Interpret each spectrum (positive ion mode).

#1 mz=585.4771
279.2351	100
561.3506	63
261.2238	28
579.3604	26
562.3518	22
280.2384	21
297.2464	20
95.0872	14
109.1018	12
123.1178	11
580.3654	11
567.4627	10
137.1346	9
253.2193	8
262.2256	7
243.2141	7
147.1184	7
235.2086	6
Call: Tentative composition C34H65O7+. This scan alone may not settle the call. Much of the strong signal is not assigned to this ion. It comes off at 7.6 min.

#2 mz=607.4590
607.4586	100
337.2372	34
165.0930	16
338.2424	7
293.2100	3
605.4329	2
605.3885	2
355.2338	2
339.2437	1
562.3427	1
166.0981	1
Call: Tentative composition C34H64NaO7+. It comes off at 7.6 min.

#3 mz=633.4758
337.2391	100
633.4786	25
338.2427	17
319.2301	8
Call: C36H66NaO7+; most likely C36H66O7 as [M+Na]+. No structure assigned. Confidence 0.71. It comes off at 8.0 min.
Structure candidates for C36H66O7 [M+Na]+, most likely first: CCCCCC=CCC(O)C(O)CCCCCCCC(=O)OC(CCCCCCCC(=O)O)C(O)CC=CCCCCC (in silico): 6%; CCCCCC=CCC(O)C(O)CCCCCCCC(=O)OC(CC=CCCCCC)C(O)CCCCCCCC(=O)O (in silico): 3%; CCCCCCC(O)CC=CCCCCCCC(O)C(=O)OC(CCCCCCC=CCC(O)CCCCCC)C(=O)O (in silico): 3%; other: 88%

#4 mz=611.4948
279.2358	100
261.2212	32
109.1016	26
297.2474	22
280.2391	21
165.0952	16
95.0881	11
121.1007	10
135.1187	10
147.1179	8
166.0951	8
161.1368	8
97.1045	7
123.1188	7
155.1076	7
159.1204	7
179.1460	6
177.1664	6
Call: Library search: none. No confident formula. Fragments with one fitting formula: 155.1076 C9H15O2+, 147.1179 C11H15+, 109.1016 C8H13+. It comes off at 8.0 min.

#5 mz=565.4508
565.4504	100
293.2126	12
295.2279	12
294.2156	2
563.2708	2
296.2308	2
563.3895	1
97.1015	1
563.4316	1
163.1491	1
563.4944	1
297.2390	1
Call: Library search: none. No confident formula. Fragments with one fitting formula: 163.1491 C12H19+, 97.1015 C7H13+. It comes off at 8.3 min.

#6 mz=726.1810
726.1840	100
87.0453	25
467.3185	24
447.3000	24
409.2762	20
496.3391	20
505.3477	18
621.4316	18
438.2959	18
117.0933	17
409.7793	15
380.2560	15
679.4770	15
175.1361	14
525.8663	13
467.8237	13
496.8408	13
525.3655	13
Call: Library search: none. No confident formula. Fragments with one fitting formula: 87.0453 C4H7O2+. It comes off at 10.1 min.

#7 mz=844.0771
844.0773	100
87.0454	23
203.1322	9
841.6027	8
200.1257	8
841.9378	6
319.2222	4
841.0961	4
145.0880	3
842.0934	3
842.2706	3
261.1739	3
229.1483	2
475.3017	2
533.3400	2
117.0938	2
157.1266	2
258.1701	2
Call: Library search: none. No confident formula. Fragments with one fitting formula: 87.0454 C4H7O2+. It comes off at 10.5 min.

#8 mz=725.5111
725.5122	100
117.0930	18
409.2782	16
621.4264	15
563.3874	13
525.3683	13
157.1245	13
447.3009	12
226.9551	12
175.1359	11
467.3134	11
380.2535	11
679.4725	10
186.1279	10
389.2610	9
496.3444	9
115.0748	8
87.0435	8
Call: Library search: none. No confident formula. Precursor loses C2H6O to 679.4725. Fragments with one fitting formula: 87.0435 C4H7O2+. It comes off at 10.5 min.

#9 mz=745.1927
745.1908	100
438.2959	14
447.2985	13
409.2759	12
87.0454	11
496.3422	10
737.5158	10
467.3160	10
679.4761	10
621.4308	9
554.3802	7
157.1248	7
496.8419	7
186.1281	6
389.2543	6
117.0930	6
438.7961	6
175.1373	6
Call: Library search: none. No confident formula. Fragments with one fitting formula: 87.0454 C4H7O2+. It comes off at 10.8 min.

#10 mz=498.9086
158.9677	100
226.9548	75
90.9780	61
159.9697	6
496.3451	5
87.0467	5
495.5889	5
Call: Reads as inorganic or metal-containing ion. Confidence 0.80. It comes off at 10.9 min.

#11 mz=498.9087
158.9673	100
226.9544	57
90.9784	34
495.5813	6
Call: Reads as inorganic or metal-containing ion. Confidence 0.80. It comes off at 11.0 min.

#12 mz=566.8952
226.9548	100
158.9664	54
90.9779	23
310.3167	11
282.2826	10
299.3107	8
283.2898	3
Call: Reads as inorganic or metal-containing ion. Confidence 0.80. It comes off at 11.1 min.

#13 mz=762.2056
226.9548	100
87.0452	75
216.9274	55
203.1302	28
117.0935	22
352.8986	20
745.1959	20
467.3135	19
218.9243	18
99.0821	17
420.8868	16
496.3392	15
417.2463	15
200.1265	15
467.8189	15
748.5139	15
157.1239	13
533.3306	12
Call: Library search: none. No confident formula. Fragments with one fitting formula: 157.1239 C9H17O2+, 87.0452 C4H7O2+. It comes off at 11.1 min.

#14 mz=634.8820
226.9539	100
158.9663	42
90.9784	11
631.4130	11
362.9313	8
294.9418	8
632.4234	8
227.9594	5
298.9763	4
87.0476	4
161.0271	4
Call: Reads as inorganic or metal-containing ion. Confidence 0.80. It comes off at 11.3 min.

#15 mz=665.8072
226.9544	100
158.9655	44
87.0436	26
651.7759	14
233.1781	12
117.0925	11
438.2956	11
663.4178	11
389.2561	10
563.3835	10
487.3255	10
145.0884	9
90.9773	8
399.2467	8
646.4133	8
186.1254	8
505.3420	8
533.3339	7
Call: Reads as inorganic or metal-containing ion. This scan alone may not settle the call. Confidence 0.75. It comes off at 11.4 min.

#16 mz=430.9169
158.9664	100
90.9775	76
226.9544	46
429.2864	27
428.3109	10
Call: Reads as salt cluster ion (C6H6O12Na7+). Confidence 0.84. It comes off at 11.4 min.

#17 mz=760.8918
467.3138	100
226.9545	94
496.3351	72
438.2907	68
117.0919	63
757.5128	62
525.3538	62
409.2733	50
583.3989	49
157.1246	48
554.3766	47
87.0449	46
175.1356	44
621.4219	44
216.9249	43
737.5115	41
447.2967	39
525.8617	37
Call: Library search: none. No confident formula. Fragments with one fitting formula: 117.0919 C6H13O2+, 87.0449 C4H7O2+. It comes off at 11.5 min.

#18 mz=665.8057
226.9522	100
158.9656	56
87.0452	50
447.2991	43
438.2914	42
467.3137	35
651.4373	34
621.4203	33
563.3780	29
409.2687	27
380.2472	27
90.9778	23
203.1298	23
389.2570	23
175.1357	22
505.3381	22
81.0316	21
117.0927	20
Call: Reads as inorganic or metal-containing ion. This scan alone may not settle the call. Confidence 0.78. It comes off at 11.5 min.

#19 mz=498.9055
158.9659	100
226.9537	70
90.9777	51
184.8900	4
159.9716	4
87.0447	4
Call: Reads as salt cluster ion (C7H3O10F6Na6+). Confidence 0.96. It comes off at 11.6 min.

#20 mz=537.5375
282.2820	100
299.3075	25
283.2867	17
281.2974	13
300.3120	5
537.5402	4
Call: Tentatively N-[2-(hexadecanoylamino)ethyl]hexadecanamide, CCCCCCCCCCCCCCCC(=O)NCCNC(=O)CCCCCCCCCCCCCCC or a related isomer (C34H68N2O2, [M+H]+). Likely class: Fatty Acyls. Confidence 0.68. It comes off at 11.7 min.
Structure candidates for C34H68N2O2 [M+H]+, most likely first: N-[2-(hexadecanoylamino)ethyl]hexadecanamide, CCCCCCCCCCCCCCCC(=O)NCCNC(=O)CCCCCCCCCCCCCCC: 68%; other: 32%

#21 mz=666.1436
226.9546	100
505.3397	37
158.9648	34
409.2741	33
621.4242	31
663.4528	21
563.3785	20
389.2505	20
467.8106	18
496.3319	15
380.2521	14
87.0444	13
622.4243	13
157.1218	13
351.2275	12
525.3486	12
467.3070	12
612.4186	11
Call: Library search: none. No confident formula. Fragments with one fitting formula: 87.0444 C4H7O2+. It comes off at 11.7 min.

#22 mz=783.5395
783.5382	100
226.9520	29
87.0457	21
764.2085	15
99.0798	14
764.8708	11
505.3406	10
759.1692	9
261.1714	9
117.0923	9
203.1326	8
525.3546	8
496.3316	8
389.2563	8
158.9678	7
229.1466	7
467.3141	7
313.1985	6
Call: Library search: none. No confident formula. Fragments with one fitting formula: 117.0923 C6H13O2+. It comes off at 11.9 min.

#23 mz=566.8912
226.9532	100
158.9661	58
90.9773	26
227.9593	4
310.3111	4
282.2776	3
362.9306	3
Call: Reads as inorganic or metal-containing ion. Confidence 0.80. It comes off at 11.9 min.

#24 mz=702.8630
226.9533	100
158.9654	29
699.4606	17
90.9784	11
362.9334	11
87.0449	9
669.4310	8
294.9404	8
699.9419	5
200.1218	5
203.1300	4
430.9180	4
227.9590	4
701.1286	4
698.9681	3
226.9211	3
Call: Reads as salt cluster ion (C7H14O21P2Na9+). This scan alone may not settle the call. Confidence 0.80. It comes off at 11.9 min.

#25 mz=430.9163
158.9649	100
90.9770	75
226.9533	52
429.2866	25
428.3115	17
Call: Reads as salt cluster ion (C6H6O12Na7+). Confidence 0.84. It comes off at 12.0 min.

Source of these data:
Source: Mus musculus
Instrument: maXis
Preparation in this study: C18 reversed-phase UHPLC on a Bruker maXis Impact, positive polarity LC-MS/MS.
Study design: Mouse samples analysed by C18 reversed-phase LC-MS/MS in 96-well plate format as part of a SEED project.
Run details: method: C18 reversed-phase UHPLC, positive mode, maXis Impact
Project: SEED - select analysis files
